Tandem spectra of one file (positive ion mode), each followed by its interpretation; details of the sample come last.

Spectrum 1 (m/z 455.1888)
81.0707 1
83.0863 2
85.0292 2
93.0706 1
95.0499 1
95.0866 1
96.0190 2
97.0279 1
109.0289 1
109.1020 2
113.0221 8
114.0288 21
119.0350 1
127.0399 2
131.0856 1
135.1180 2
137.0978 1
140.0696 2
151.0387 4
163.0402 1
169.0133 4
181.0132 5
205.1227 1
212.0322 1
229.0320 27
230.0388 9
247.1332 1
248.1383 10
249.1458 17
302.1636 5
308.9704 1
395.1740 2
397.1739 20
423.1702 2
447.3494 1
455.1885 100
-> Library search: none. No formula scored well. Small ions: 127.0399 C6H7O3+, 109.1020 C8H13+, 96.0190 C3H2N3O+, 85.0292 C4H5O2+, 83.0863 C6H11+, 81.0707 C6H9+. RT = 3.5 min

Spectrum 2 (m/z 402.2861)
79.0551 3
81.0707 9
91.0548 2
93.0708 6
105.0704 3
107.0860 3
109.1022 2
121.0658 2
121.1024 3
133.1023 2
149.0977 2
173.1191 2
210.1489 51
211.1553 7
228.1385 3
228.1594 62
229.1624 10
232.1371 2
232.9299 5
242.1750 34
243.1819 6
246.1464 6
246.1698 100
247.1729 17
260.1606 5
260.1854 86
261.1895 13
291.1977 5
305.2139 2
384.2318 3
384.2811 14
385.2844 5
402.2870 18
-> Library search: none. Tentative formulas, best first: C21H40NO6+, score 0.31. Small ions: 93.0708 C7H9+, 81.0707 C6H9+. RT = 3.3 min

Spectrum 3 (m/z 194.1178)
79.0545 3 C6H7+
81.0701 8 C6H9+
83.0857 1
89.0600 1
91.0542 3 C7H7+
93.0699 7 C7H9+
95.0492 4 C6H7O+
95.0857 4 C7H11+
105.0700 2
107.0491 4 C7H7O+
107.0857 3 C8H11+
109.9585 2
110.0602 5 C6H8NO+
113.9638 16
117.0697 1
121.1010 2
122.0602 1
131.0854 2
131.9743 8
133.1014 4
135.0441 52 C8H7O2+
135.1167 4 C10H15+
136.0476 5
136.0759 1
137.0474 2
149.0474 1
149.1327 3
149.9614 2
150.0551 9 C8H8NO2+
159.1174 2
164.0706 9 C9H10NO2+
166.0500 9
172.9776 2
177.1269 2
178.0499 13
194.1176 100 precursor
-> Likely formula C11H15NO2 ([M+H]+, ion C11H16NO2+). Estimated probability 0.71. RT = 3.6 min

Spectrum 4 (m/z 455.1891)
81.0706 3 C6H9+
83.0862 2 C6H11+
85.0292 6 C4H5O2+
91.0548 2 C7H7+
93.0707 2 C7H9+
95.0864 2 C7H11+
97.0291 2 C5H5O2+
97.0653 2 C6H9O+
105.0710 3
107.0860 2 C8H11+
109.0293 2 C6H5O2+
109.0659 2
109.1019 2 C8H13+
119.0350 3
125.0974 2
127.0400 3 C6H7O3+
147.1178 2 C11H15+
154.0868 2
160.0624 3
163.0406 2
166.0880 2
184.0767 2
254.1772 2
275.2042 6
303.0729 7 C12H15O9+
333.1361 10
334.1403 2
347.1211 3
350.2018 2
353.1299 2
395.1672 12 C18H28NaO8+
413.2725 3
423.1622 14 C19H28NaO9+
424.1772 2
425.1453 3
455.1880 100 precursor
-> Tentative composition C20H32NaO10+. This scan alone may not settle the call. Estimated probability 0.57. RT = 3.4 min

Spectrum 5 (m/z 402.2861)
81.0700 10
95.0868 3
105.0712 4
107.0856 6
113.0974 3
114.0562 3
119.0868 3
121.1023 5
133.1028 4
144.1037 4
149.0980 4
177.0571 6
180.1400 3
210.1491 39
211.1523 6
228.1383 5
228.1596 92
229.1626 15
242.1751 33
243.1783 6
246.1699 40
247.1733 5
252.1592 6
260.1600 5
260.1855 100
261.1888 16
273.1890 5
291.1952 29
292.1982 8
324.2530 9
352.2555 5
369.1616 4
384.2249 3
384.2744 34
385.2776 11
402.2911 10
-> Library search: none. Tentative formulas, best first: C21H40NO6+, score 0.85. If right, neutral C21H39NO6, [M+H]+. Assuming C21H40NO6+: peaks explained: 384.2744 C21H38NO5+, 324.2530 C19H34NO3+, 291.1952 C18H27O3+, 260.1855 C13H26NO4+, 246.1699 C12H24NO4+, 242.1751 C13H24NO3+, 228.1596 C12H22NO3+, 210.1491 C12H20NO2+, 107.0856 C8H11+, 81.0700 C6H9+. Precursor loses H2O to 384.2744. RT = 3.5 min

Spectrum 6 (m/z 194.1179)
81.0702 2 C6H9+
89.0597 1
93.0699 2 C7H9+
95.0491 2
107.0493 4 C7H7O+
109.9587 2
110.0599 3 C6H8NO+
113.9638 11
121.1012 2
122.0602 1
126.9719 1
131.9743 6
135.0441 55 C8H7O2+
135.1171 2
136.0476 5
149.9613 2
150.0550 8 C8H8NO2+
162.0555 1
166.0500 7
172.9771 1
177.0544 2
178.0500 12
194.1177 100 precursor
-> Likely formula C11H15NO2 ([M+H]+, ion C11H16NO2+). Estimated probability 0.73. RT = 3.5 min

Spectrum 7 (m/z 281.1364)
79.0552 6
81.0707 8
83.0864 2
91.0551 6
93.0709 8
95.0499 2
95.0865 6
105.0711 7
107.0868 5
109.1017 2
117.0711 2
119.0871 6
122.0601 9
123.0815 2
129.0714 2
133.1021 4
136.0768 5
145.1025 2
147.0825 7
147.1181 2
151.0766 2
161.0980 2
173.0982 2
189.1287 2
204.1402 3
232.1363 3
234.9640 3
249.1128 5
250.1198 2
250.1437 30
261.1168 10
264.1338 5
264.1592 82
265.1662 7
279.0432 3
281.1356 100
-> Composition C13H22NaO5+; not identified further. This scan alone may not settle the call. Much of the strong signal is not assigned to this ion. RT = 3.5 min

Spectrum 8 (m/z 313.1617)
81.0706 1
84.9602 2
95.0865 1
97.0655 1
105.0699 14 C8H9+
109.1024 2
111.0813 1
121.0658 1
123.1184 4
133.1024 1
150.0926 2
163.1140 1
192.9138 3
194.0465 1
202.1102 2
204.9359 1
207.1383 1
208.0625 3
209.1180 4 C12H17O3+
210.9251 2
232.9299 2
237.1483 2 C14H21O3+
248.9041 5
250.9418 1
266.9146 5
281.0909 6
281.1352 23 C13H22NaO5+
282.1431 4
295.1211 2
295.1512 44 C14H24NaO5+
296.1542 7
297.1272 1
297.1619 1
299.1019 18
300.1106 4
313.1613 100 precursor
-> Likely formula C14H26O6 ([M+Na]+, ion C14H26NaO6+). Estimated probability 0.75. RT = 3.4 min

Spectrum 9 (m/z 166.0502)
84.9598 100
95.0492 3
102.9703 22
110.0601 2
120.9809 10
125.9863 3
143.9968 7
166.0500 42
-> Likely calcium adduct ion: CaC2H12N3O3+. Estimated probability 0.59. RT = 3.5 min

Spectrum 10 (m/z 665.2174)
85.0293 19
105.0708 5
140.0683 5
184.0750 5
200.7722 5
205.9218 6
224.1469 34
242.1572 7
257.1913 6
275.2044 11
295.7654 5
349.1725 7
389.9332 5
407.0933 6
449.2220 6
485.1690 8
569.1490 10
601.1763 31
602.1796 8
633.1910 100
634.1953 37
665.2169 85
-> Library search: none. No formula scored well. Precursor loses CH4O to 633.1910. Small ions: 85.0293 C4H5O2+. RT = 3.5 min

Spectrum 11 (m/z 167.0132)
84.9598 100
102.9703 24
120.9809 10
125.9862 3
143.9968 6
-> Reads as inorganic or metal-containing ion. Estimated probability 0.80. RT = 3.5 min

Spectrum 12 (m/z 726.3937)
79.0551 10 C6H7+
81.0701 28 C6H9+
83.0863 10 C6H11+
85.0293 13 C4H5O2+
91.0398 10 C3H7O3+
91.0543 14 C7H7+
93.0698 18 C7H9+
95.0857 14 C7H11+
97.0658 10 C6H9O+
105.0701 15 C8H9+
107.0857 18 C8H11+
109.1023 10
117.0712 9
119.0854 14 C9H11+
131.0869 11
133.1015 15
135.1169 16 C10H15+
145.1014 13 C11H13+
147.1187 9
149.0979 10
149.1325 16 C11H17+
159.1170 27 C12H15+
161.1344 9
177.1277 26 C12H17O+
179.1455 12
195.1405 12
229.1429 18 C12H21O4+
255.1593 37 C14H23O4+
257.1935 12
269.1746 100 C15H25O4+
270.1787 20
275.2003 37 C18H27O2+
349.2377 73 C21H33O4+
350.2413 17
367.2481 22 C21H35O5+
381.2258 19 C21H33O6+
-> Tentative composition C33H60NO16+. Estimated probability 0.59. RT = 3.6 min

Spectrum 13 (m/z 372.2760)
81.0702 13 C6H9+
84.0454 7 C4H6NO+
93.0708 5 C7H9+
105.0700 14 C8H9+
107.0856 9 C8H11+
114.0925 5
122.0965 14 C8H12N+
139.1137 5
150.1277 7 C10H16N+
166.0523 6
176.0710 4 C10H10NO2+
179.0727 7
180.1408 6
184.1359 6
188.0685 10
190.0837 17
194.0447 9
198.1490 100 C11H20NO2+
199.1527 14
212.1679 6
216.1598 63 C11H22NO3+
217.1628 8
219.1040 5
221.1174 16
230.1752 89 C12H24NO3+
231.1784 16
240.1595 12 C13H22NO3+
284.1322 5
291.1948 15 C18H27O3+
293.1379 6
294.2470 7
310.1647 14
322.2379 10 C19H32NO3+
354.2642 46 C20H36NO4+
355.2672 12
372.2788 7 precursor
-> Tentative composition C20H38NO5+. Estimated probability 0.68. RT = 3.5 min

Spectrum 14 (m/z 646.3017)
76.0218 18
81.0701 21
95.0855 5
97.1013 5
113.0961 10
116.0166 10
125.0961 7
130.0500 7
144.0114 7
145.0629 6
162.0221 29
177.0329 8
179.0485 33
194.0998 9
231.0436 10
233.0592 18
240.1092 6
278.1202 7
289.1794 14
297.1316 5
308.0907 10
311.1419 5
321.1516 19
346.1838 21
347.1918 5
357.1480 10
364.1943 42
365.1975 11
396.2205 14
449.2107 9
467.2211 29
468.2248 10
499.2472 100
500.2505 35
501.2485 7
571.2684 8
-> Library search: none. Tentative formulas, best first: C32H49NNaO9S+, score 0.14. Small ions: 130.0500 C5H8NO3+, 97.1013 C7H13+, 95.0855 C7H11+, 81.0701 C6H9+. RT = 3.6 min

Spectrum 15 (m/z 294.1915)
79.0553 19
81.0659 7
81.0708 33 C6H9+
83.0499 5 C5H7O+
83.0865 34
85.0291 7 C4H5O2+
87.0442 100 C4H7O2+
89.0604 8 C4H9O2+
91.0552 12 C7H7+
93.0709 17
95.0498 6 C6H7O+
95.0865 15 C7H11+
97.0658 6 C6H9O+
97.1013 55 C7H13+
99.0452 6
105.0712 18
107.0855 30 C8H11+
109.1013 29 C8H13+
119.0868 14
121.0661 6
121.1026 14
123.0815 5
125.0977 42
129.0716 5
133.0665 6
133.1025 6
135.0820 5
135.1183 12
137.0974 5
145.1026 14
155.1077 5 C9H15O2+
159.1192 5
163.1143 15
173.1181 35 C9H17O3+
275.2044 15
276.2065 5
-> Tentative composition C13H28NO6+. Estimated probability 0.66. RT = 3.5 min

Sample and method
Sample origin: Zea mays with Bacillus subtilis
Mass spectrometer: Q-Exactive
Preparation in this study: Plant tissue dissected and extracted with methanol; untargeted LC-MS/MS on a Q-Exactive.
Material: corn plant tissue
Extract: methanol
Treatment: Bacillus subtilis inoculation
Title: Corn-Bacillus Interaction V
